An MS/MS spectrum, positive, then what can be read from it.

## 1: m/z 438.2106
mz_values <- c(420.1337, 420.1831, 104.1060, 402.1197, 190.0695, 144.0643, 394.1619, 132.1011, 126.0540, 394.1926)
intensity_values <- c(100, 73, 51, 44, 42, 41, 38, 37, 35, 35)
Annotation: Ion formula probably C22H32NO8+. Retention time: 37 s.

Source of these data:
Source given for the study: environmental samples
Mass spectrometer: LTQ Orbitrap Elite
Material: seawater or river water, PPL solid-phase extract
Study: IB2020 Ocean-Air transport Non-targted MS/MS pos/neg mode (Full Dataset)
